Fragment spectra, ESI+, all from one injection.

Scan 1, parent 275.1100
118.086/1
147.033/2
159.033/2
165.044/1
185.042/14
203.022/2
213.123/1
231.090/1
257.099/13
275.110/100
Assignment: Precursor loses H2O to 257.099. Fragments with one fitting formula: 118.086 C5H12NO2+. Formula candidates: C10H20NaO7+ 0.35; C16H19O2S+ 0.11. It comes off at 0.8 min.

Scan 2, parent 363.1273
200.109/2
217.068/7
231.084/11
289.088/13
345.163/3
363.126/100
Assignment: Precursor loses C5H8O4 to 231.084, C6H10O4 to 217.068. Formula candidates: C13H24NaO10+ 0.09. It comes off at 0.8 min.

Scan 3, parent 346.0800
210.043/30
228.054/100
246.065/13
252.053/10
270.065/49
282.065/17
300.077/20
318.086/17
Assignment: Precursor loses CO to 318.086, CH2O2 + H2O to 282.065. Formula candidates: C12H17N3O7P+ 0.46; C10H20NO10S+ 0.30; C13H17ClN3O6+ 0.20. It comes off at 2.2 min.

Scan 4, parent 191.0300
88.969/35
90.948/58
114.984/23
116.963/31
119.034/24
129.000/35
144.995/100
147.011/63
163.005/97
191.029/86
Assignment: Fragments with one fitting formula: 119.034 C4H7O4+. It comes off at 1.0 min.

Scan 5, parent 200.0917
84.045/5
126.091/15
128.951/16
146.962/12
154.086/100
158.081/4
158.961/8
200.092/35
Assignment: Best ion formula, uncertain: C9H14NO4+. It comes off at 2.4 min.
Assigned peaks: 84.045: C4H6NO+ loss of C5H8O3; 126.091: C7H12NO+ loss of C2H2O3; 154.086: C8H12NO2+ loss of CH2O2; 158.081: C7H12NO3+ loss of C2H2O; 200.092: precursor

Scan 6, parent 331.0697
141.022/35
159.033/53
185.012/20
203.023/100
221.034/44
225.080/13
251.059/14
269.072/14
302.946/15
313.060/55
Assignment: Precursor loses H2O to 313.060, C6H10O4 to 185.012. It comes off at 1.2 min.

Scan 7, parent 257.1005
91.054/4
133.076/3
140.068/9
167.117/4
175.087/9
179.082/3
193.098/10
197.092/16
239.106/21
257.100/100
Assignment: Fragments with one fitting formula: 133.076 C8H9N2+, 91.054 C7H7+. Possible markers: 91.054 (benzyl or tropylium). It comes off at 1.9 min.

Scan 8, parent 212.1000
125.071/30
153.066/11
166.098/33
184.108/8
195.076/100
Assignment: Not annotated. It comes off at 0.9 min.

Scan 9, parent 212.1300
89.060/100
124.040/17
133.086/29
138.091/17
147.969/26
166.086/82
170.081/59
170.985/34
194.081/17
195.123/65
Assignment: Fragments with one fitting formula: 170.081 C8H12NO3+, 138.091 C8H12NO+, 133.086 C6H13O3+, 124.040 C6H6NO2+, 89.060 C4H9O2+. Possible markers: 133.086 (polyethylene glycol unit), 89.060 (polyethylene glycol unit). It comes off at 3.4 min.

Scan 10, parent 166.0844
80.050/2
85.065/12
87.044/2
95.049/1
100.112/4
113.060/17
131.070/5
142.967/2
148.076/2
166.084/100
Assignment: Fragments with one fitting formula: 113.060 C6H9O2+, 95.049 C6H7O+, 87.044 C4H7O2+, 85.065 C5H9O+. It comes off at 0.8 min.

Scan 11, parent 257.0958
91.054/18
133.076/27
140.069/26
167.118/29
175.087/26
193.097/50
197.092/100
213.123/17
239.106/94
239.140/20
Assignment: Fragments with one fitting formula: 167.118 C9H15N2O+, 133.076 C8H9N2+, 91.054 C7H7+. Possible markers: 91.054 (benzyl or tropylium). It comes off at 1.9 min.

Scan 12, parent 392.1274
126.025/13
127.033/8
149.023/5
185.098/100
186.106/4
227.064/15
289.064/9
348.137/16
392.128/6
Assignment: Precursor loses CO2 to 348.137. Formula candidates: C18H22N3O5S+ 0.80. Top candidate: [M+H]+ of C18H21N3O5S. Under C18H22N3O5S+: fragment formulas: 348.137 C17H22N3O3S+, 289.064 C14H13N2O3S+, 227.064 C13H11N2S+, 186.106 C8H16N3S+, 149.023 C8H5O3+, 127.033 C5H7N2S+. It comes off at 3.7 min.

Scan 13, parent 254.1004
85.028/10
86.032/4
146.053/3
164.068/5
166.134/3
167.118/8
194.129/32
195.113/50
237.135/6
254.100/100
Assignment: The ion is C10H17NNaO5+. Another ion of the same compound would help confirm this. It comes off at 1.6 min.

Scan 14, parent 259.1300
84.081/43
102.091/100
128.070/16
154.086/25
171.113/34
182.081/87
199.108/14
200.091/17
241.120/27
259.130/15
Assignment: Precursor loses H2O to 241.120, C2H4O2 to 199.108. Formula candidates: C11H19N2O5+ 0.78. Top candidate: [M+H]+ of C11H18N2O5. Under C11H19N2O5+: fragments: 200.091 C9H14NO4+, 199.108 C9H15N2O3+, 182.081 C9H12NO3+, 171.113 C8H15N2O2+, 154.086 C8H12NO2+, 128.070 C6H10NO2+, 102.091 C5H12NO+, 84.081 C5H10N+. It comes off at 3.3 min.

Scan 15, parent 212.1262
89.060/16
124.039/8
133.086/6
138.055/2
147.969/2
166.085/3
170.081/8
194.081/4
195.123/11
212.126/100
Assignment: C9H19NNaO3+; most likely C9H19NO3 as [M+Na]+. No structure assigned. Another ion of the same compound would help confirm this. It comes off at 3.5 min.
Assigned peaks: 89.060: C4H9O2+ loss of C5H10NNaO; 133.086: C6H13O3+ loss of C3H6NNa; 212.126: precursor

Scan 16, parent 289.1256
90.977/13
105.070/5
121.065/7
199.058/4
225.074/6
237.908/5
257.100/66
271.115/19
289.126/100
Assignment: Precursor loses H2O to 271.115, CH4O to 257.100. Formula candidates: C11H22NaO7+ 0.68; C17H21O2S+ 0.31. Top candidate: [M+Na]+ of C11H22O7. Under C11H22NaO7+: peaks explained: 271.115 C11H20NaO6+, 257.100 C10H18NaO6+, 199.058 C7H12NaO5+, 121.065 C8H9O+, 105.070 C8H9+. It comes off at 3.8 min.

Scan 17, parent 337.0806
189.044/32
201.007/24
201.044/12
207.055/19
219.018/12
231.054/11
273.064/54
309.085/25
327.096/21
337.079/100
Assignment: Precursor loses CO to 309.085, CH2O2 + H2O to 273.064. It comes off at 1.5 min.

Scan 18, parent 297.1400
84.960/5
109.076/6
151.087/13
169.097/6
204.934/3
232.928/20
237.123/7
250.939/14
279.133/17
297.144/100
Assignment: Fragments with one fitting formula: 109.076 C6H9N2+. It comes off at 3.7 min.

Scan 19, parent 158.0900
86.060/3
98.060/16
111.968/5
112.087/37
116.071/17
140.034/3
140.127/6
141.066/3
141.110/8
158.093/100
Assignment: C6H12N3O2+; most likely C6H11N3O2 as [M+H]+. No structure assigned. It comes off at 0.9 min.
Assigned peaks: 86.060: C4H8NO+ loss of C2H4N2O; 98.060: C5H8NO+ loss of CH4N2O; 112.087: C5H10N3+ loss of CH2O2; 116.071: C5H10NO2+ loss of CH2N2; 141.066: C6H9N2O2+ loss of NH3; 158.093: precursor

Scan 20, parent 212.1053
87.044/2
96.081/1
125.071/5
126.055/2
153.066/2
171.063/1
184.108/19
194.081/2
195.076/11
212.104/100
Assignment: Fragments with one fitting formula: 96.081 C6H10N+. It comes off at 0.7 min.

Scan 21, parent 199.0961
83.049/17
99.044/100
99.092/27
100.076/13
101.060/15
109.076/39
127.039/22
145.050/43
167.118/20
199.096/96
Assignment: Best ion formula, uncertain: C10H15O4+. This scan alone may not settle the call. It comes off at 3.8 min.
Assigned peaks: 83.049: C5H7O+ loss of C5H8O3; 99.044: C5H7O2+ loss of C5H8O2; 101.060: C5H9O2+ loss of C5H6O2; 127.039: C6H7O3+ loss of C4H8O; 145.050: C6H9O4+ loss of C4H6; 199.096: precursor

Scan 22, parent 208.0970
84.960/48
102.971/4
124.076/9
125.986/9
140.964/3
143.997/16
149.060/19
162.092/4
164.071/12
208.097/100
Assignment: The ion is C11H14NO3+. This scan alone may not settle the call. It comes off at 2.2 min.

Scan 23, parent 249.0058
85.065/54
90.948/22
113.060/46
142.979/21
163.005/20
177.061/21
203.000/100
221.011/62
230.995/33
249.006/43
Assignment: Precursor loses H2O to 230.995, CO to 221.011, CH2O2 to 203.000, C3H2O3 to 163.005. Fragments with one fitting formula: 113.060 C6H9O2+. Formula candidates: C8H9O7S+ 0.15. It comes off at 0.8 min.

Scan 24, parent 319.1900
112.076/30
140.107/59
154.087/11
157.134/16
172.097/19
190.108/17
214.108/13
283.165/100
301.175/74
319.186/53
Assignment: Fragments with one fitting formula: 157.134 C8H17N2O+, 154.087 C8H12NO2+, 140.107 C8H14NO+, 112.076 C6H10NO+. It comes off at 1.6 min.

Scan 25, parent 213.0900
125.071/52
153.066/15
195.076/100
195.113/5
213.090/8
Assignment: Best ion formula, uncertain: C9H13N2O4+. It comes off at 1.6 min.
Assigned peaks: 125.071: C6H9N2O+ loss of C3H4O3; 153.066: C7H9N2O2+ loss of C2H4O2; 195.076: C9H11N2O3+ loss of H2O

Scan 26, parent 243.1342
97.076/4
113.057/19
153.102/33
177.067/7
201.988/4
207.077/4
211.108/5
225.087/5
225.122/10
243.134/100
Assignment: Best ion formula, uncertain: C11H19N2O4+. It comes off at 0.9 min.
Assigned peaks: 97.076: C5H9N2+ loss of C6H10O4; 153.102: C8H13N2O+ loss of C3H6O3; 177.067: C9H9N2O2+ loss of C2H10O2; 211.108: C10H15N2O3+ loss of CH4O; 243.134: precursor

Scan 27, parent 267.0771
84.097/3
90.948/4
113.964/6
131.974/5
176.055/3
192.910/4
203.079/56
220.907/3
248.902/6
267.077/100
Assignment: Best ion formula, uncertain: C10H16N2NaO3S+. It comes off at 3.3 min.
Assigned peaks: 113.964: C3NO2S+ loss of C7H16NNaO; 131.974: C3H2NO3S+ loss of C7H14NNa; 203.079: C9H12N2NaO2+ loss of CH4OS; 267.077: precursor
Possible structures for C10H16N2O3S [M+Na]+ (probability): Cyclo(L-Pro-OMet), C[S+]([O-])CCC1NC(=O)C2CCCN2C1=O (43%); other (57%)

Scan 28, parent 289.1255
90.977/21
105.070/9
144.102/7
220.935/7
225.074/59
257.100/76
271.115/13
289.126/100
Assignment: Best ion formula, uncertain: C11H22NaO7+. This scan alone may not settle the call. It comes off at 3.5 min.
Assigned peaks: 105.070: C8H9+ loss of C3H13NaO7; 257.100: C10H18NaO6+ loss of CH4O; 271.115: C11H20NaO6+ loss of H2O; 289.126: precursor

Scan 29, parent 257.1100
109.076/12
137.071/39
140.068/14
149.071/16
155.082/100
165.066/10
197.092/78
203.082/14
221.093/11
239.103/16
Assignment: Formula candidates: C9H18N2NaO5+ 0.11. It comes off at 3.5 min.

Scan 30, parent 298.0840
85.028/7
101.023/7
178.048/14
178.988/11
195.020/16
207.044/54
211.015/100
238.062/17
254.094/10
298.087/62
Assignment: Precursor loses CO2 to 254.094. Fragments with one fitting formula: 101.023 C4H5O3+, 85.028 C4H5O2+. It comes off at 0.8 min.

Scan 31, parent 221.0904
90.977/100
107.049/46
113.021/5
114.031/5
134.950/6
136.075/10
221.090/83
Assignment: Best ion formula, uncertain: C9H14N2NaO3+. Another ion of the same compound would help confirm this. It comes off at 2.3 min.

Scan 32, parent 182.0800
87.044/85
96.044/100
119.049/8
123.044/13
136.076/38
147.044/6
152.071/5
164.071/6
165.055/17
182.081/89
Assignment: Fragments with one fitting formula: 136.076 C8H10NO+, 123.044 C7H7O2+, 96.044 C5H6NO+, 87.044 C4H7O2+. Possible markers: 136.076 (tyrosine immonium). It comes off at 0.7 min.

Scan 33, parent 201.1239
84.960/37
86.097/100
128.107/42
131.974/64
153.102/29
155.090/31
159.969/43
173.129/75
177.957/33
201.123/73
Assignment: Best ion formula, uncertain: C9H17N2O3+. This scan alone may not settle the call. It comes off at 2.4 min.

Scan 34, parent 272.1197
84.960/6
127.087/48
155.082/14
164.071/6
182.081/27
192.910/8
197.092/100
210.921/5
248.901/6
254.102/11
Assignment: Unassigned. It comes off at 2.4 min.

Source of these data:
Sample origin: Fusarium culmorum
MS platform: Q-Exactive
Preparation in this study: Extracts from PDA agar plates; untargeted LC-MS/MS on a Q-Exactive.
This injection: medium: PDA agar; treatment: monoculture
Data set: Fusarium - Serratia Interaction
Keywords: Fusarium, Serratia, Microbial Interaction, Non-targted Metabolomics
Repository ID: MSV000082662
